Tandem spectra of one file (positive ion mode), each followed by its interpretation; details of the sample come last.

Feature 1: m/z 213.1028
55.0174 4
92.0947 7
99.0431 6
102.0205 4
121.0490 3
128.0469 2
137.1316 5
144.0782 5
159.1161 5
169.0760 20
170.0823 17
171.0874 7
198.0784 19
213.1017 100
The ion is C13H13N2O+. A better scan would help confirm this. RT = 19.4 min

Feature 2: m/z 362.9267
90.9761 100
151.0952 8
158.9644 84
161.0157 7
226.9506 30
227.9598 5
Reads as inorganic or metal-containing ion. RT = 19.5 min

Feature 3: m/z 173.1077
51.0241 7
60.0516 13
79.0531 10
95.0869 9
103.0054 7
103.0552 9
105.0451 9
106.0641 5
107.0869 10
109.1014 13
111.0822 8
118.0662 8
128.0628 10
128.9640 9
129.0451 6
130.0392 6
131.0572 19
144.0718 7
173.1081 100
Tentative composition C11H13N2+. A better scan would help confirm this. RT = 19.4 min

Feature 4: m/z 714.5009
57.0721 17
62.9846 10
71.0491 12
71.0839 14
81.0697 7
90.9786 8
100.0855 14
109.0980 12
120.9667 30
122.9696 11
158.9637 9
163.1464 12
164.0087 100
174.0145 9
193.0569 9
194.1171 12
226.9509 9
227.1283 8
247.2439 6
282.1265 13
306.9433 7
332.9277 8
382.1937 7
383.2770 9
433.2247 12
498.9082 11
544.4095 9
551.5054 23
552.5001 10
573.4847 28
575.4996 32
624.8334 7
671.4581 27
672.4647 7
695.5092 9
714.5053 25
Fragments with one fitting formula: 81.0697 C6H9+, 71.0491 C4H7O+. No confident formula. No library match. RT = 19.4 min

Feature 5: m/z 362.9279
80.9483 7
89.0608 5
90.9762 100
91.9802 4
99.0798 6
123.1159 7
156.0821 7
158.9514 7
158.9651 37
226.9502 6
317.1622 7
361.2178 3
Probably not a sample metabolite as such: salt cluster ion, C5H5O10Na6+. RT = 19.4 min

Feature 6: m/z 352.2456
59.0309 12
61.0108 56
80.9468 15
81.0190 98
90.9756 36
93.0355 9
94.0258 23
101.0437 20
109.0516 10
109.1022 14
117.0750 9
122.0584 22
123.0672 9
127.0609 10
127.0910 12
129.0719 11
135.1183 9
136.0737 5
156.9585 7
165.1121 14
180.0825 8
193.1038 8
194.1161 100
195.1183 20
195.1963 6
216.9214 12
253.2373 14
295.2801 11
Tentative composition C18H35NNaO4+. RT = 19.3 min.
Annotated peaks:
  81.0190 CH5O4+
  94.0258 C3H5NNaO+
  109.1022 C8H13+
  122.0584 C5H9NNaO+
  136.0737 C6H11NNaO+
  165.1121 C7H17O4+
  194.1161 C9H17NNaO2+
Structure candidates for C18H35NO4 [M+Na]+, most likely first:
  CCCCCCCCC1OOC(CCCCCCCC(N)=O)O1 (in silico): 0.14
  none of these: 0.86

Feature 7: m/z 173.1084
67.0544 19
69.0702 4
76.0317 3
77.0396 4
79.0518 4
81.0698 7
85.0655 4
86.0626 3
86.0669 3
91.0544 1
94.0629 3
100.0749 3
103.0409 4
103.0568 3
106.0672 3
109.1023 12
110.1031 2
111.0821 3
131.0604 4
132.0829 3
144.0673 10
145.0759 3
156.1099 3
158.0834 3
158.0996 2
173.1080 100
Mass differences fit C3H6 to 131.0604. Fragments with one fitting formula: 145.0759 C9H9N2+, 131.0604 C8H7N2+, 91.0544 C7H7+, 81.0698 C6H9+, 69.0702 C5H9+, 67.0544 C5H7+. No confident formula. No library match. RT = 19.4 min

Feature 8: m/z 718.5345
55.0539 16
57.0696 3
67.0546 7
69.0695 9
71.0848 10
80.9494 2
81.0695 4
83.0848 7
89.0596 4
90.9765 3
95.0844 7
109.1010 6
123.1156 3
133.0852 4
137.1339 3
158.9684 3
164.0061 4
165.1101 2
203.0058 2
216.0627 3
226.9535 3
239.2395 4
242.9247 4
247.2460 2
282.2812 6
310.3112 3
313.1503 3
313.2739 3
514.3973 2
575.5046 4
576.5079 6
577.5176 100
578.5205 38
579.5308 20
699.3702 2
Mass differences fit C2H8NO4P to 577.5176. Fragments with one fitting formula: 109.1010 C8H13+, 69.0695 C5H9+, 67.0546 C5H7+, 55.0539 C4H7+. No confident formula. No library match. RT = 19.3 min

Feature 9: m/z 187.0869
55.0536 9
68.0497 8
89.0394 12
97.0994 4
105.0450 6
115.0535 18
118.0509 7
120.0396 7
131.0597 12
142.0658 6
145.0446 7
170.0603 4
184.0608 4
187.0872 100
Ion C11H11N2O+, likely [M+H]+ of C11H10N2O; structure open. RT = 19.3 min.
Annotated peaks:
  55.0536 C4H7+
  68.0497 C4H6N+
  89.0394 C7H5+ (C4H6N2O lost)
  105.0450 C6H5N2+ (C5H6O lost)
  115.0535 C9H7+ (C2H4N2O lost)
  131.0597 C8H7N2+ (C3H4O lost)
  142.0658 C10H8N+ (CH3NO lost)
  170.0603 C11H8NO+ (NH3 lost)
  187.0872 precursor
Structure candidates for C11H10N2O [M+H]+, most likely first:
  naphthalen-1-ylurea, NC(=O)Nc1cccc2ccccc12: 0.07
  O=C1C=Cc2[nH]cc3c2C1=CNCC3 (in silico): 0.04
  none of these: 0.89

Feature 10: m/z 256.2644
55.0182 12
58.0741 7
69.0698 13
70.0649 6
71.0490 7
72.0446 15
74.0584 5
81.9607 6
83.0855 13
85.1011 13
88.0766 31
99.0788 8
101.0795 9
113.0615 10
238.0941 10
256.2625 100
Tentatively Palmitamide, CCCCCCCCCCCCCCCC(N)=O or a related isomer (C16H33NO, [M+H]+). A better scan would help confirm this. RT = 19.4 min.
Annotated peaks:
  55.0182 C3H3O+
  69.0698 C5H9+
  70.0649 C4H8N+
  71.0490 C4H7O+
  72.0446 C3H6NO+
  83.0855 C6H11+
  85.1011 C6H13+
  88.0766 C4H10NO+
  256.2625 precursor
Structure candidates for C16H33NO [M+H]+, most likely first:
  Palmitamide, CCCCCCCCCCCCCCCC(N)=O: 0.39
  none of these: 0.61

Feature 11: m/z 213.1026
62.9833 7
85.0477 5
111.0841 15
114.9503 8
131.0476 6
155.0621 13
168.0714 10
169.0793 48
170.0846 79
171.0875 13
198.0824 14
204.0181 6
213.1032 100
The ion is C13H13N2O+. A better scan would help confirm this. RT = 19.3 min

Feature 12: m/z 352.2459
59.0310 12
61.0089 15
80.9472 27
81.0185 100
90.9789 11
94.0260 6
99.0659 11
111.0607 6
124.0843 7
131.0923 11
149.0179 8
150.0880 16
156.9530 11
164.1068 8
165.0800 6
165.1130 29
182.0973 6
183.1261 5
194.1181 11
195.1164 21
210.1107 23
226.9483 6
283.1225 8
Ion C18H35NNaO4+, likely [M+Na]+ of C18H35NO4; structure open. A better scan would help confirm this. RT = 19.3 min.
Annotated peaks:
  81.0185 CH5O4+
  94.0260 C3H5NNaO+
  164.1068 C10H14NO+
  165.1130 C7H17O4+
  210.1107 C9H17NNaO3+
Structure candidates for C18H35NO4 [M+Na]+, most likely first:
  CCCCCCCCC1OOC(CCCCCCCC(N)=O)O1 (in silico): 0.14
  none of these: 0.86

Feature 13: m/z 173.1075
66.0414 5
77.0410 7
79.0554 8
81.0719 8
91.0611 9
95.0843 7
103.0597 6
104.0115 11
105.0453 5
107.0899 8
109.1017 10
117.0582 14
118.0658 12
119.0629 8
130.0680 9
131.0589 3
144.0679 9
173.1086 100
Tentative composition C11H13N2+. RT = 19.4 min

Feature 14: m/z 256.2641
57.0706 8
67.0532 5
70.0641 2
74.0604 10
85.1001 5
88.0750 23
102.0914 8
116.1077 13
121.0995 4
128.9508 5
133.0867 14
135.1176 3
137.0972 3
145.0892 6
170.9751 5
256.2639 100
Tentatively Palmitamide, CCCCCCCCCCCCCCCC(N)=O or a related isomer (C16H33NO, [M+H]+). RT = 19.3 min.
Annotated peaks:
  57.0706 C4H9+
  74.0604 C3H8NO+
  88.0750 C4H10NO+
  102.0914 C5H12NO+
  116.1077 C6H14NO+
  135.1176 C10H15+
  256.2639 precursor
Structure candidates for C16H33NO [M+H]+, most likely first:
  Palmitamide, CCCCCCCCCCCCCCCC(N)=O: 0.39
  none of these: 0.61

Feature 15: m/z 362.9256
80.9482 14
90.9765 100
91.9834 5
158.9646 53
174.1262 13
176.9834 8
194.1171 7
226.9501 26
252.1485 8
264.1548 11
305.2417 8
Probably not a sample metabolite as such: salt cluster ion, C5H5O10Na6+. RT = 19.5 min

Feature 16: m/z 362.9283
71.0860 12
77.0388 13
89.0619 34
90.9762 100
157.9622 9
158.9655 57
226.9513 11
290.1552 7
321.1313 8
Probably not a sample metabolite as such: salt cluster ion, C5H5O10Na6+. RT = 19.4 min

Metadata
Organism: Pseudomonas aeruginosa
Acquired on: timsTOF Pro
This injection: extract: methanol; material: bacterial cell pellet; strain: isolate CH4528; time: grown to OD600 about 2; medium: LB medium; method: reversed-phase C18 LC-MS, ESI positive, timsTOF Pro
Project: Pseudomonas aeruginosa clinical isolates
